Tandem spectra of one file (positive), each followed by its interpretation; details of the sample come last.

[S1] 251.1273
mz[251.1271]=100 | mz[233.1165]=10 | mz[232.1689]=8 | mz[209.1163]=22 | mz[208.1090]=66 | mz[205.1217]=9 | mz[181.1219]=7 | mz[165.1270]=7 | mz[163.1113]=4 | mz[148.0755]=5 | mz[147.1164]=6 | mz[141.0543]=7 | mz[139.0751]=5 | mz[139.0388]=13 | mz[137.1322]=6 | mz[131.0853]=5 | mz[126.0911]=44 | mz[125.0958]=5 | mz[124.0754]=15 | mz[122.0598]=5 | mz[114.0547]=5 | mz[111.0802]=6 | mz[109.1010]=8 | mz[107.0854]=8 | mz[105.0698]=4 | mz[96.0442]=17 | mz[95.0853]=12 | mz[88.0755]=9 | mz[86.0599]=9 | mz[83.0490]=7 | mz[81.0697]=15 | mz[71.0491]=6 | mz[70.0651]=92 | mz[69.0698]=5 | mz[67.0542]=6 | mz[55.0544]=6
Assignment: Neutral losses: H2O to 233.1165, C2H2O to 209.1163. By mass alone: 165.1270 C11H17O+, 147.1164 C11H15+, 141.0543 C7H9O3+, 139.0751 C8H11O2+, 139.0388 C7H7O3+, 137.1322 C10H17+, 131.0853 C10H11+, 126.0911 C7H12NO+, 125.0958 C8H13O+, 114.0547 C5H8NO2+, 111.0802 C7H11O+, 109.1010 C8H13+, 107.0854 C8H11+, 95.0853 C7H11+, 88.0755 C4H10NO+, 86.0599 C4H8NO+, 83.0490 C5H7O+, 81.0697 C6H9+, 71.0491 C4H7O+, 70.0651 C4H8N+, 69.0698 C5H9+, 67.0542 C5H7+, 55.0544 C4H7+. Commonly read as 70.0651 (proline immonium), though other structures fit. Formula: undetermined. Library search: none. Retention 270 s.

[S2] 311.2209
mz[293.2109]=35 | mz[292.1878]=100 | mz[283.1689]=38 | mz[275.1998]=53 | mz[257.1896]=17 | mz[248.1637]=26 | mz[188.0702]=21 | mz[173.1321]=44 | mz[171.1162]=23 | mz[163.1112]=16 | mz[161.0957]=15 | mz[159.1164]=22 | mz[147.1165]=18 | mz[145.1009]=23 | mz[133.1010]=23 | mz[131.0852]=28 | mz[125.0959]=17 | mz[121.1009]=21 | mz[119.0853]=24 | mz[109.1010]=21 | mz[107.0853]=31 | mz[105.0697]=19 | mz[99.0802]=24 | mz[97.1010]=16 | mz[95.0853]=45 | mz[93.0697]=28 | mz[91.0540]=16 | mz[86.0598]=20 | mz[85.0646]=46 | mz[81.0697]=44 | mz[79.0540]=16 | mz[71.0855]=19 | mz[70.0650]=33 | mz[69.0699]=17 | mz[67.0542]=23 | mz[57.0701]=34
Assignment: Neutral losses: H2O to 293.2109, 2 H2O to 275.1998, 3 H2O to 257.1896. By mass alone: 163.1112 C11H15O+, 147.1165 C11H15+, 133.1010 C10H13+, 125.0959 C8H13O+, 121.1009 C9H13+, 119.0853 C9H11+, 109.1010 C8H13+, 107.0853 C8H11+, 105.0697 C8H9+, 99.0802 C6H11O+, 97.1010 C7H13+, 95.0853 C7H11+, 93.0697 C7H9+, 91.0540 C7H7+, 86.0598 C4H8NO+, 85.0646 C5H9O+, 81.0697 C6H9+, 79.0540 C6H7+, 71.0855 C5H11+, 70.0650 C4H8N+, 69.0699 C5H9+, 67.0542 C5H7+, 57.0701 C4H9+. Commonly read as 91.0540 (benzyl or tropylium), 70.0650 (proline immonium), though other structures fit. Formula: undetermined. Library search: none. Retention 273 s.

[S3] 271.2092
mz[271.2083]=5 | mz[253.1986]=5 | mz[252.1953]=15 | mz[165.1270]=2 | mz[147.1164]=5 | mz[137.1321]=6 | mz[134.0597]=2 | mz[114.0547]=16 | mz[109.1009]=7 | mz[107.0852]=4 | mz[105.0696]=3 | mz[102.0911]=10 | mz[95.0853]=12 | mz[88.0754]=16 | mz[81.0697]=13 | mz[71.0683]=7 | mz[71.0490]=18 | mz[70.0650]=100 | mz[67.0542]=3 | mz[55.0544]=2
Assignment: By mass alone: 137.1321 C10H17+, 109.1009 C8H13+, 102.0911 C5H12NO+, 95.0853 C7H11+, 88.0754 C4H10NO+, 81.0697 C6H9+, 71.0490 C4H7O+, 70.0650 C4H8N+. Commonly read as 70.0650 (proline immonium), though other structures fit. Formula: undetermined. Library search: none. Retention 273 s.

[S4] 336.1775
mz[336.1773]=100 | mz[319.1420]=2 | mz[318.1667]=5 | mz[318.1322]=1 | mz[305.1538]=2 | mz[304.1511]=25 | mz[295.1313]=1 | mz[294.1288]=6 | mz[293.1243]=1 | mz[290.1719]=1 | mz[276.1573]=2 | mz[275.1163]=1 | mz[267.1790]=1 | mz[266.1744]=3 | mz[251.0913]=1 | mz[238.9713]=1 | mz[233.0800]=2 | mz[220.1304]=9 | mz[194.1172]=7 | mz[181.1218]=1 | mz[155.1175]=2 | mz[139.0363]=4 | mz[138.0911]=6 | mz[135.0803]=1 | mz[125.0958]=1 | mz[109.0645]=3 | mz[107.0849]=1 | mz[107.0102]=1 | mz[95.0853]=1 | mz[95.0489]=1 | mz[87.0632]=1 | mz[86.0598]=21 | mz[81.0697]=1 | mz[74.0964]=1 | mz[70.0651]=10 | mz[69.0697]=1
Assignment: Ion formula probably C16H27NNaO5+. This ion alone may not settle the call. Confidence 0.78. Retention 277 s.
Fragment ions: 336.1773 C16H27NNaO5+ precursor | 318.1667 C16H25NNaO4+ (loss of H2O) | 304.1511 C15H23NNaO4+ (loss of CH4O) | 276.1573 C14H23NNaO3+ (loss of C2H4O2) | 266.1744 C15H24NO3+ (loss of CH3NaO2) | 220.1304 C11H19NNaO2+ (loss of C5H8O3) | 194.1172 C11H16NO2+ (loss of C5H11NaO3) | 139.0363 C5H8NaO3+ (loss of C11H19NO2) | 138.0911 C8H12NO+ (loss of C8H15NaO4) | 135.0803 C9H11O+ | 109.0645 C7H9O+ | 107.0102 C4H4NaO2+ | 95.0853 C7H11+ | 95.0489 C6H7O+ | 86.0598 C4H8NO+ | 81.0697 C6H9+ | 70.0651 C4H8N+

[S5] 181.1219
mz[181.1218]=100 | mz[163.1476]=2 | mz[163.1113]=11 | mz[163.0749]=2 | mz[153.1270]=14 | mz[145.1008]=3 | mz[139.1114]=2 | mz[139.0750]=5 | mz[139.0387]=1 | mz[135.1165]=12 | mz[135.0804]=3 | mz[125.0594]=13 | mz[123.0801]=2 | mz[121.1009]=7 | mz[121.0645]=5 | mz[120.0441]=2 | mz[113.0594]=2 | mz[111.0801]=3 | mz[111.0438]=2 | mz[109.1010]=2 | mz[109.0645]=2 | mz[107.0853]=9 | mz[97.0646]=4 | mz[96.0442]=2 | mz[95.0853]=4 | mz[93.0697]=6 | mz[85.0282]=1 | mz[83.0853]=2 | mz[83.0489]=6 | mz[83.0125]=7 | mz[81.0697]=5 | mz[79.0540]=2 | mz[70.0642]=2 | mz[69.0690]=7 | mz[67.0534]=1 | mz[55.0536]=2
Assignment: Neutral losses: H2O to 163.1113, CO to 153.1270, CH2O2 to 135.1165, C4H8 to 125.0594. By mass alone: 163.1113 C11H15O+, 153.1270 C10H17O+, 139.1114 C9H15O+, 139.0750 C8H11O2+, 135.1165 C10H15+, 135.0804 C9H11O+, 125.0594 C7H9O2+, 123.0801 C8H11O+, 121.1009 C9H13+, 121.0645 C8H9O+, 113.0594 C6H9O2+, 111.0801 C7H11O+, 111.0438 C6H7O2+, 109.1010 C8H13+, 109.0645 C7H9O+, 107.0853 C8H11+, 97.0646 C6H9O+, 95.0853 C7H11+, 93.0697 C7H9+, 85.0282 C4H5O2+, 83.0853 C6H11+, 83.0489 C5H7O+, 83.0125 C4H3O2+, 81.0697 C6H9+, 79.0540 C6H7+, 55.0536 C4H7+. Formula: undetermined. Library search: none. Retention 280 s.

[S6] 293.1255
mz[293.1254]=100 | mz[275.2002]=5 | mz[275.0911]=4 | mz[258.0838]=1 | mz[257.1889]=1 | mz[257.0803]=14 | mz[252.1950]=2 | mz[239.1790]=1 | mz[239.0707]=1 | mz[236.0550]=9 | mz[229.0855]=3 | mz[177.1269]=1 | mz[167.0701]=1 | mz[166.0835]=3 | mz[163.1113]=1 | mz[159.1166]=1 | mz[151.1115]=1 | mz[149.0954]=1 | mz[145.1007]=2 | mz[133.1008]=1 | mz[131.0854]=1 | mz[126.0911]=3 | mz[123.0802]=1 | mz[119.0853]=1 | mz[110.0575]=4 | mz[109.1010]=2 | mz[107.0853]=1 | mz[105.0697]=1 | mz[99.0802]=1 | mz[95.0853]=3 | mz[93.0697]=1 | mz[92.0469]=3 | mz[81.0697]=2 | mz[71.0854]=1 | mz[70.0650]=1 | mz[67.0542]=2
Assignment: Ion formula probably C16H18N2NaO2+. This spectrum alone may not be enough to confirm it. Confidence 0.56. Retention 281 s.
Fragment ions: 293.1254 C16H18N2NaO2+ precursor | 236.0550 C12H9N2NaO2+• | 177.1269 C12H17O+ (loss of C4HN2NaO) | 166.0835 C7H13NNaO2+ (loss of C9H5N) | 163.1113 C11H15O+ (loss of C5H3N2NaO) | 159.1166 C12H15+ (loss of C4H3N2NaO2) | 151.1115 C10H15O+ (loss of C6H3N2NaO) | 149.0954 C10H13O+ (loss of C6H5N2NaO) | 145.1007 C11H13+ (loss of C5H5N2NaO2) | 133.1008 C10H13+ (loss of C6H5N2NaO2) | 131.0854 C10H11+ (loss of C6H7N2NaO2) | 126.0911 C7H12NO+ (loss of C9H6NNaO) | 123.0802 C8H11O+ (loss of C8H7N2NaO) | 119.0853 C9H11+ (loss of C7H7N2NaO2) | 110.0575 C4H9NNaO+ (loss of C12H9NO) | 109.1010 C8H13+ (loss of C8H5N2NaO2) | 107.0853 C8H11+ (loss of C8H7N2NaO2) | 105.0697 C8H9+ (loss of C8H9N2NaO2) | 99.0802 C6H11O+ (loss of C10H7N2NaO) | 95.0853 C7H11+ (loss of C9H7N2NaO2) | 93.0697 C7H9+ | 92.0469 C4H7NNa+ | 81.0697 C6H9+ | 71.0854 C5H11+ | 70.0650 C4H8N+ | 67.0542 C5H7+
Candidates for C16H18N2O2 [M+Na]+, with the chance of each: Quinolactacin A, CCC(C)C1N=C(O)c2c1n(C)c1ccccc1c2=O (40%) | not listed (60%)

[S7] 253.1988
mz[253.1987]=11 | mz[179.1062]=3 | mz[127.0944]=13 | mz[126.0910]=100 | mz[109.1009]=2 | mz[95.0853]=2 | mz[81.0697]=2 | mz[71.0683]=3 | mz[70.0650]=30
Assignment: Ion formula probably C15H26NO2+. What was isolated is the M+1 isotope of that ion. Confidence 0.90. Retention 282 s.

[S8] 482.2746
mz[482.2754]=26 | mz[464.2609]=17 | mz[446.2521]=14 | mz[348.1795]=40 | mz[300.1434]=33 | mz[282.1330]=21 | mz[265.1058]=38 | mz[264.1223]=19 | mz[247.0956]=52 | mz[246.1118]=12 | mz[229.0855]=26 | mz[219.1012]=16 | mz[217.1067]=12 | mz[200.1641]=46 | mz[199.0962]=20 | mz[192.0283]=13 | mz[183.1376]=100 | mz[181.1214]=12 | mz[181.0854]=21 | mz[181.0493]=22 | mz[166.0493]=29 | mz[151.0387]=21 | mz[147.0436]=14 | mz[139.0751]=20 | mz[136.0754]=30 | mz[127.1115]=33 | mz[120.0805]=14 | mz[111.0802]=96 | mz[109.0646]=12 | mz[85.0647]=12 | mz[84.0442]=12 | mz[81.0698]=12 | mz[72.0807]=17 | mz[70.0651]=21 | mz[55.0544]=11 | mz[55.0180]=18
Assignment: Likely formula C25H39NO8 ([M+H]+, ion C25H40NO8+). Confidence 0.82. Retention 283 s.
Fragment ions: 482.2754 C25H40NO8+ precursor | 446.2521 C25H36NO6+ (loss of 2 H2O) | 348.1795 C19H26NO5+ (loss of C6H14O3) | 300.1434 C14H22NO6+ (loss of C11H18O2) | 282.1330 C14H20NO5+ | 265.1058 C14H17O5+ | 264.1223 C14H18NO4+ | 247.0956 C14H15O4+ | 246.1118 C14H16NO3+ | 229.0855 C14H13O3+ | 219.1012 C13H15O3+ | 217.1067 C10H17O5+ | 200.1641 C11H22NO2+ | 199.0962 C10H15O4+ | 192.0283 C9H6NO4+ | 183.1376 C11H19O2+ | 181.1214 C11H17O2+ | 181.0854 C10H13O3+ | 181.0493 C9H9O4+ | 166.0493 C8H8NO3+ | 151.0387 C8H7O3+ | 147.0436 C9H7O2+ | 139.0751 C8H11O2+ | 136.0754 C8H10NO+ | 127.1115 C8H15O+ | 120.0805 C8H10N+ | 111.0802 C7H11O+ | 109.0646 C7H9O+ | 85.0647 C5H9O+ | 84.0442 C4H6NO+ | 81.0698 C6H9+ | 72.0807 C4H10N+ | 70.0651 C4H8N+ | 55.0544 C4H7+ | 55.0180 C3H3O+

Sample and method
Study organism: Alternaria
Mass spectrometer: Q Exactive
This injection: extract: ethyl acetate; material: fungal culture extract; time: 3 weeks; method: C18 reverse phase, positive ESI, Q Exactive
Study: Chemical and Genetic Fungal Diversity
Keywords: LCMS, ALTERNARIA
Repository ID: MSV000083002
